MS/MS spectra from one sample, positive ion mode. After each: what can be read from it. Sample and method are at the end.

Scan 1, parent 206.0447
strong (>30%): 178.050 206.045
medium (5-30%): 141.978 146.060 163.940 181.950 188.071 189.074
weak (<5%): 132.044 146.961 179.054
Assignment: [M+H]+ of C10H7NO4, probably xanthurenic acid, O=C(O)c1cc(O)c2cccc(O)c2n1. Class: Quinolines and derivatives. Observed at 63 s.
Structure candidates for C10H7NO4 [M+H]+, most likely first: xanthurenic acid, O=C(O)c1cc(O)c2cccc(O)c2n1: 73%; not listed: 27%
Annotated peaks: 178.050: C9H8NO3+ loss of CO; 206.045: C10H8NO4+ (precursor)

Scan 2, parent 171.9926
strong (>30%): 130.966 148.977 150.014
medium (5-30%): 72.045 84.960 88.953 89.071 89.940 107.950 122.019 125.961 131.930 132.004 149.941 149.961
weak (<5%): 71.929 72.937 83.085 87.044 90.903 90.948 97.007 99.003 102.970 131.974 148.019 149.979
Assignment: Reads as inorganic or metal-containing ion. Observed at 63 s.

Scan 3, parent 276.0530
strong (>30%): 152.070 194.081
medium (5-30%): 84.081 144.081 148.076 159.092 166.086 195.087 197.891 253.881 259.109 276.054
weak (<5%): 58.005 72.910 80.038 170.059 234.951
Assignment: Tentative composition C10H14NO6S+. Observed at 64 s.
Annotated peaks: 84.081: C5H10N+; 144.081: C10H10N+; 148.076: C9H10NO+; 152.070: C8H10NO2+; 166.086: C9H12NO2+; 194.081: C10H12NO3+ loss of H2O3S; 276.054: C10H14NO6S+ (precursor)

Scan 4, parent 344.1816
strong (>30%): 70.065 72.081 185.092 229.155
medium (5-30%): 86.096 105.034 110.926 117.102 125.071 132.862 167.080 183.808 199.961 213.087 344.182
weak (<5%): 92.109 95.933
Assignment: Tentatively Asp-Pro-Ile, CCC(C)C(NC(=O)C1CCCN1C(=O)C(N)CC(=O)O)C(=O)O or a related isomer (C15H25N3O6, [M+H]+). Observed at 65 s.
Structure candidates for C15H25N3O6 [M+H]+, most likely first: Asp-Pro-Ile, CCC(C)C(NC(=O)C1CCCN1C(=O)C(N)CC(=O)O)C(=O)O: 24%; Asp-Pro-Leu, CC(C)CC(NC(=O)C1CCCN1C(=O)C(N)CC(=O)O)C(=O)O: 16%; not listed: 60%
Annotated peaks: 70.065: C4H8N+; 72.081: C4H10N+; 86.096: C5H12N+; 105.034: C7H5O+; 117.102: C5H13N2O+; 125.071: C6H9N2O+; 185.092: C8H13N2O3+; 213.087: C9H13N2O4+; 229.155: C11H21N2O3+; 344.182: C15H26N3O6+ (precursor)

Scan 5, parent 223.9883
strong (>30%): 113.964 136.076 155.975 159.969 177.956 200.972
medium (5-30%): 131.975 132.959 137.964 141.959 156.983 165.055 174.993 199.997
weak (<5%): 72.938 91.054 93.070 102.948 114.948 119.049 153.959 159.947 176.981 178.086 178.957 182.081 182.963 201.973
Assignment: Reads as inorganic or metal-containing ion. Observed at 66 s.

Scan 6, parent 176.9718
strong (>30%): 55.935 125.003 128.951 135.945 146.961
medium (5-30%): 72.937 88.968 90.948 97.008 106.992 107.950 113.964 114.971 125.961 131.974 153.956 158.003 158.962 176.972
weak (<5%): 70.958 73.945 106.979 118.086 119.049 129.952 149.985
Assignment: Reads as inorganic or metal-containing ion. Observed at 66 s.

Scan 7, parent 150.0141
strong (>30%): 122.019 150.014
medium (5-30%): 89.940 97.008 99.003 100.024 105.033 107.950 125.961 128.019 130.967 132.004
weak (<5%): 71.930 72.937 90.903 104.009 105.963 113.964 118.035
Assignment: Neutral losses: H2O to 132.004, CO to 122.019. Observed at 69 s.

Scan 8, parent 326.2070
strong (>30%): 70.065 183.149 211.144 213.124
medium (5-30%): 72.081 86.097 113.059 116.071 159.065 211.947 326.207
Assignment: Tentatively Ile-Pro-Pro, CCC(C)C(N)C(=O)N1CCCC1C(=O)N1CCCC1C(=O)O or a related isomer (C16H27N3O4, [M+H]+). Observed at 70 s.
Structure candidates for C16H27N3O4 [M+H]+, most likely first: Ile-Pro-Pro, CCC(C)C(N)C(=O)N1CCCC1C(=O)N1CCCC1C(=O)O: 55%; Leu-Pro-Pro, CC(C)CC(N)C(=O)N1CCCC1C(=O)N1CCCC1C(=O)O: 13%; not listed: 32%
Annotated peaks: 70.065: C4H8N+; 72.081: C4H10N+; 86.097: C5H12N+; 116.071: C5H10NO2+; 159.065: C7H11O4+; 183.149: C10H19N2O+; 211.144: C11H19N2O2+; 213.124: C10H17N2O3+; 326.207: C16H28N3O4+ (precursor)

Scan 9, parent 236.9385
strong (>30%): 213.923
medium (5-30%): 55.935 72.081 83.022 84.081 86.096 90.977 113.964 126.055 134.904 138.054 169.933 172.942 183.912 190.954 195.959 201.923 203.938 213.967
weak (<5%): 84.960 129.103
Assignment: Reads as inorganic or metal-containing ion. Observed at 70 s.

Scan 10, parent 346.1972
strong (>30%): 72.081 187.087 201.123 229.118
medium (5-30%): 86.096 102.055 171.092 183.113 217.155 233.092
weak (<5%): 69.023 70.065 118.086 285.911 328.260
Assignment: Ion C15H28N3O6+, likely [M+H]+ of C15H27N3O6; structure open. Observed at 70 s.
Structure candidates for C15H27N3O6 [M+H]+, most likely first: Val-Glu-Val, CC(C)C(N)C(=O)NC(CCC(=O)O)C(=O)NC(C(=O)O)C(C)C: 28%; Glu-Val-Val, CC(C)C(NC(=O)C(NC(=O)C(N)CCC(=O)O)C(C)C)C(=O)O: 10%; not listed: 62%
Annotated peaks: 72.081: C4H10N+; 86.096: C5H12N+; 102.055: C4H8NO2+; 118.086: C5H12NO2+; 171.092: C11H11N2+; 183.113: C9H15N2O2+; 187.087: C11H11N2O+; 201.123: C9H17N2O3+; 217.155: C10H21N2O3+; 229.118: C10H17N2O4+; 233.092: C12H13N2O3+

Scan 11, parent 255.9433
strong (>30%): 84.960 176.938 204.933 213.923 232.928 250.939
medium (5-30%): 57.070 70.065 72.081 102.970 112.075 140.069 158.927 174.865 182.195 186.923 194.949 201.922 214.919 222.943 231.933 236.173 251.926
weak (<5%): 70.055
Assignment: Reads as inorganic or metal-containing ion. Observed at 71 s.

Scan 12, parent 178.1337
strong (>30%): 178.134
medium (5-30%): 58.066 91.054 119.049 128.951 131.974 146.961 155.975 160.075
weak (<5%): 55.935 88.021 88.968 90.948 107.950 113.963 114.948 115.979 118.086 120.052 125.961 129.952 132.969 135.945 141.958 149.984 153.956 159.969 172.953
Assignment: Tentative composition C10H16N3+. The call may need more than this one scan. Observed at 72 s.

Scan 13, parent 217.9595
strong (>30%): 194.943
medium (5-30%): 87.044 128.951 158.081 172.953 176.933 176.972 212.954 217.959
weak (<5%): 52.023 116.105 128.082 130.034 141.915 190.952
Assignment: Reads as salt cluster ion (C4H7NO3NaK2+). A better scan would help confirm this. Observed at 72 s.

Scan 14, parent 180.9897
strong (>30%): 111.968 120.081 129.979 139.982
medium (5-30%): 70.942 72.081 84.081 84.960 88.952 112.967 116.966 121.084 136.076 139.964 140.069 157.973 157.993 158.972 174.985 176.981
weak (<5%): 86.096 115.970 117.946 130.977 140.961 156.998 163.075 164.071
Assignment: Reads as inorganic or metal-containing ion. Observed at 73 s.

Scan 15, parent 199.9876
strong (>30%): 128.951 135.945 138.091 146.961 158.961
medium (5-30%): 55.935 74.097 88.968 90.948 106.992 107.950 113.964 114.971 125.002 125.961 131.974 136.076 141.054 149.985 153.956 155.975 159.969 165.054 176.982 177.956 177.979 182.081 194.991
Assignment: Reads as inorganic or metal-containing ion. Observed at 74 s.

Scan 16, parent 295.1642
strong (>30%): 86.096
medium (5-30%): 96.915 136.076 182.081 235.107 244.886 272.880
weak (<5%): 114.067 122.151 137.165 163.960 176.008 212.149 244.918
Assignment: Tentatively H-Leu-Tyr-OH, CC(C)CC(N)C(=O)NC(Cc1ccc(O)cc1)C(=O)O or a related isomer (C15H22N2O4, [M+H]+). Class: Carboxylic acids and derivatives. Observed at 74 s.
Structure candidates for C15H22N2O4 [M+H]+, most likely first: H-Leu-Tyr-OH, CC(C)CC(N)C(=O)NC(Cc1ccc(O)cc1)C(=O)O: 62%; Ile-Tyr, CCC(C)C(N)C(=O)NC(Cc1ccc(O)cc1)C(=O)O: 11%; not listed: 27%
Annotated peaks: 86.096: C5H12N+; 136.076: C8H10NO+; 182.081: C9H12NO3+; 235.107: C12H15N2O3+ loss of C3H8O

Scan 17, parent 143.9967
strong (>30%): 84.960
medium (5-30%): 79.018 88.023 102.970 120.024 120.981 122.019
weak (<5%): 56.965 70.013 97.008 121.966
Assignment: Reads as inorganic or metal-containing ion. A better scan would help confirm this. Observed at 75 s.

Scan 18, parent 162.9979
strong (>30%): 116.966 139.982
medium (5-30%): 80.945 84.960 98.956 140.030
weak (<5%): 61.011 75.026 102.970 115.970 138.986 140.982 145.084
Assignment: Reads as inorganic or metal-containing ion. Observed at 75 s.

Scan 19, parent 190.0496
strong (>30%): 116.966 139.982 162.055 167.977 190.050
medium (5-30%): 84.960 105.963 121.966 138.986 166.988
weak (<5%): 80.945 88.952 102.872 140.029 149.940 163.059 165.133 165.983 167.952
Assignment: [M+H]+ of C10H7NO3; best candidate, uncertain: Kynurenic acid, O=C(O)c1cc(=O)c2ccccc2[nH]1. Some main peaks are unassigned, so the spectrum may be mixed. Observed at 76 s.

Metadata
Source: Mus musculus
Instrument: Q Exactive
Preparation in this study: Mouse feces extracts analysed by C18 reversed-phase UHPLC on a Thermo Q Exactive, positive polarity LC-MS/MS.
Material: feces
Genotype: wild type
Medium: high-fat diet
Project: SEED - Fpr1
